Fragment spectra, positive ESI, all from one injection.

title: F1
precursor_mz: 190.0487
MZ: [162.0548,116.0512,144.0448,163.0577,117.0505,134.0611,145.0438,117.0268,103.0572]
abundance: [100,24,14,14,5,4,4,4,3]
Precursor loses CO to 162.0548. Candidate ion formulas, none certain: C10H8NO3+, score 0.82. Top candidate: [M+H]+ of C10H7NO3. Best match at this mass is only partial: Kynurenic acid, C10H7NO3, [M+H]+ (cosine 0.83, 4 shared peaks). RT 71 s.

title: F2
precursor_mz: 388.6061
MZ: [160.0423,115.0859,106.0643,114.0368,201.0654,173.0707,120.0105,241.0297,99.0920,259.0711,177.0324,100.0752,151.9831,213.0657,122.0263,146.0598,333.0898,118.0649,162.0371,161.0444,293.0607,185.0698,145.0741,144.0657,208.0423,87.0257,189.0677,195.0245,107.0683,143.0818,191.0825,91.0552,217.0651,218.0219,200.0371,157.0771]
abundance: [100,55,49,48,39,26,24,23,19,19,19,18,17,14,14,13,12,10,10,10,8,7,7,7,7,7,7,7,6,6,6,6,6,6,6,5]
Low-mass fragments fit 115.0859 C5H11N2O+, 99.0920 C5H11N2+. No confident formula. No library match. RT 168 s.

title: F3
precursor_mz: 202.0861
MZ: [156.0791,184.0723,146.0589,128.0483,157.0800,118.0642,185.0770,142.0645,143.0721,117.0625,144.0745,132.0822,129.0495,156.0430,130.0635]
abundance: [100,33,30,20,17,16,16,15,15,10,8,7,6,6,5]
Precursor loses CH2O2 to 156.0791, C2H4O2 to 142.0645. No confident formula. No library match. RT 58 s.

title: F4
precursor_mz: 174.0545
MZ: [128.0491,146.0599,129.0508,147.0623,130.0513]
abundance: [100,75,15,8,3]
Precursor loses CO to 146.0599, CH2O2 to 128.0491. [M+H]+ of C10H7NO2; best candidate, uncertain: 2-quinolinecarboxylic acid, O=C(O)c1ccc2ccccc2n1. Estimated probability 0.64. RT 69 s.
Candidates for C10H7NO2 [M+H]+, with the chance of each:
0.64 2-quinolinecarboxylic acid, O=C(O)c1ccc2ccccc2n1
0.36 none of these

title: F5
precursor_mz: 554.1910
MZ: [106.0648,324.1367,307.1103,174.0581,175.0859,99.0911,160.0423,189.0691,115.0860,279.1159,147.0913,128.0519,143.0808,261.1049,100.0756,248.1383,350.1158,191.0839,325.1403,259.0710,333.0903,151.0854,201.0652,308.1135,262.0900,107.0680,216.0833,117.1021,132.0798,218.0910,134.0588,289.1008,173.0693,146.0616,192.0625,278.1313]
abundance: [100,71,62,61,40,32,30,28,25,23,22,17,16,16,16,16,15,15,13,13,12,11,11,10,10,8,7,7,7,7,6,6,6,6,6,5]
Low-mass fragments fit 117.1021 C5H13N2O+, 115.0860 C5H11N2O+, 99.0911 C5H11N2+. No confident formula. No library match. RT 173 s.

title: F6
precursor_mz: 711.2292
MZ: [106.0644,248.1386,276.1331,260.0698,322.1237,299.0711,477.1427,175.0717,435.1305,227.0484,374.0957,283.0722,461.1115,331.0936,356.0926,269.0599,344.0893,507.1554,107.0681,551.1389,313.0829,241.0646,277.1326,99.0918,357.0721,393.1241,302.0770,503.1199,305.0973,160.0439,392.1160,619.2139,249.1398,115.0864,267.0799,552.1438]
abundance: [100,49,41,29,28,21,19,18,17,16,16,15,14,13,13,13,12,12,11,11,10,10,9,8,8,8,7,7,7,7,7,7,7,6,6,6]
Low-mass fragments fit 115.0864 C5H11N2O+, 99.0918 C5H11N2+. No confident formula. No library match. RT 160 s.

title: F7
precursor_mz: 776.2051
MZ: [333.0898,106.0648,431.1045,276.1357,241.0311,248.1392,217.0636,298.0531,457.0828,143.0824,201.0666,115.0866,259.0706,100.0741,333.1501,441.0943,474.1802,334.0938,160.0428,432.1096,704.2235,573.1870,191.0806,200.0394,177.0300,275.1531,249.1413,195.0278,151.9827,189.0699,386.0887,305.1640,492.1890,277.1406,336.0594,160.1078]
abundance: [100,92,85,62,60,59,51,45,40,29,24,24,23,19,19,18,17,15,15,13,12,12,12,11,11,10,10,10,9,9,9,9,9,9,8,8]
Low-mass fragments fit 115.0866 C5H11N2O+. No confident formula. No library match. RT 170 s.

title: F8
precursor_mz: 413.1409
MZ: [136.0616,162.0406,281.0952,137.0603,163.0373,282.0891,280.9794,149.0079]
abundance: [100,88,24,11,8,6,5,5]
Precursor loses C5H8O4 to 281.0952. [M+H]+ of C15H20N6O8, probably N6-Threonylcarbamoyladenosine, CC(O)C(NC(=O)Nc1ncnc2c1ncn2C1OC(CO)C(O)C1O)C(=O)O. Estimated probability 0.74. RT 116 s.
Candidates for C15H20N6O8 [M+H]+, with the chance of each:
0.74 N6-Threonylcarbamoyladenosine, CC(O)C(NC(=O)Nc1ncnc2c1ncn2C1OC(CO)C(O)C1O)C(=O)O
0.26 none of these

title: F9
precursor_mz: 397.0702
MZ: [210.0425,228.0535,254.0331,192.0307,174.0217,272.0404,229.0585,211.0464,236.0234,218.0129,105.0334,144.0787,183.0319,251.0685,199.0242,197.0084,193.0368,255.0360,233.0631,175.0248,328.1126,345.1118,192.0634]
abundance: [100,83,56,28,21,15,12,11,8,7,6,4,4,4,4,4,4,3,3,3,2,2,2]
Candidate ion formulas, none certain: C16H17N2O8S+, score 0.22. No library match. RT 81 s.

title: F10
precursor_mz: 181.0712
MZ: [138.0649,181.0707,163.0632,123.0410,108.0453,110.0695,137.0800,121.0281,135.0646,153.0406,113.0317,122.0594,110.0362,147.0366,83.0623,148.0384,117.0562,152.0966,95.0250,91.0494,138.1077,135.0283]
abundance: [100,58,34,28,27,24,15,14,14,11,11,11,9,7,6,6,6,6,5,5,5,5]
Precursor loses C2H4 to 153.0406, HNCO to 138.0649, CO2 to 137.0800, CH2O2 to 135.0646. [M+H]+ of C7H8N4O2, probably Theobromine, Cn1cnc2c1c(=O)[nH]c(=O)n2C. Class: Imidazopyrimidines. Estimated probability 0.85. RT 39 s.
Candidates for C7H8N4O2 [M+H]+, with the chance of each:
0.85 Theobromine, Cn1cnc2c1c(=O)[nH]c(=O)n2C
0.15 none of these

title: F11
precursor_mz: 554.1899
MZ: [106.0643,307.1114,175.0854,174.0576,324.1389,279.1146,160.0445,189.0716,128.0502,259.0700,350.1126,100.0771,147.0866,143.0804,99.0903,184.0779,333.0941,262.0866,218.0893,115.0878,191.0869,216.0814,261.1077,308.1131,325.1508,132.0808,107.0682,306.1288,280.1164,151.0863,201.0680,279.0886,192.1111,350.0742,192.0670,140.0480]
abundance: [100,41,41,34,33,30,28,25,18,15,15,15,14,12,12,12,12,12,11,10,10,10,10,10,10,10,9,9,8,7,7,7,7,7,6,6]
Low-mass fragments fit 115.0878 C5H11N2O+, 100.0771 C5H10NO+, 99.0903 C5H11N2+. No confident formula. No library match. RT 163 s.

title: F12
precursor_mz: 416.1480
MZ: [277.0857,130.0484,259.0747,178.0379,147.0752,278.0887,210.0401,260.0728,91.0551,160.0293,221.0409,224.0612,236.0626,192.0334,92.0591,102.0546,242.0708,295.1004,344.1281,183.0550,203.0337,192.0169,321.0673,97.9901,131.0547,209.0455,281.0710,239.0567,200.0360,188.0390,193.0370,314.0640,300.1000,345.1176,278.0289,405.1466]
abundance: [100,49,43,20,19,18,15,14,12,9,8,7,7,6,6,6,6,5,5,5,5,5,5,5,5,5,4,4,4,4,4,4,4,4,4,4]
Low-mass fragments fit 102.0546 C4H8NO2+. Candidate ion formulas, none certain: C17H26N3O7S+, score 0.11. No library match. RT 95 s.

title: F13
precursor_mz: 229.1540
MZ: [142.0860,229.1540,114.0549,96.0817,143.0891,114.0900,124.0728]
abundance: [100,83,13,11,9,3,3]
[M]+ of C11H21N2O3; best candidate, uncertain: Tmap, CC(C(=O)N1CCCC1C(=O)[O-])[N+](C)(C)C. Estimated probability 0.69. RT 22 s.
Candidates, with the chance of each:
0.69 Tmap, CC(C(=O)N1CCCC1C(=O)[O-])[N+](C)(C)C as [M]+
0.03 C[N+](C)(C)CCC(=O)N1CCCC1C(=O)O as [M]+ (in silico)
0.28 none of these

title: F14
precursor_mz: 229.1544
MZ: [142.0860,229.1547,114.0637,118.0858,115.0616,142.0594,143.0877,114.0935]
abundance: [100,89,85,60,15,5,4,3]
[M]+ of C11H21N2O3; best candidate, uncertain: Tmap, CC(C(=O)N1CCCC1C(=O)[O-])[N+](C)(C)C. This scan alone may not settle the call. Estimated probability 0.63. RT 18 s.
Candidates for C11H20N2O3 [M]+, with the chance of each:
0.63 Tmap, CC(C(=O)N1CCCC1C(=O)[O-])[N+](C)(C)C
0.37 none of these

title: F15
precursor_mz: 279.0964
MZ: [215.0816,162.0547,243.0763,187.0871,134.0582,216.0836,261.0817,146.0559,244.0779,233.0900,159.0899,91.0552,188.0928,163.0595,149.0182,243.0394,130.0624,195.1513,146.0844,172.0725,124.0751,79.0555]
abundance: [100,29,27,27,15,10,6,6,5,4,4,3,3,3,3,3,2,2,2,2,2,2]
Precursor loses 2 H2O to 243.0763, CH2O2 + H2O to 215.0816. C13H15N2O5+; most likely C13H14N2O5 as [M+H]+. No structure assigned. Estimated probability 0.84. RT 132 s.

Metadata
Source: Homo sapiens
MS platform: maXis
Sample metadata: material: plasma
Project: S aureus infection biomarkers
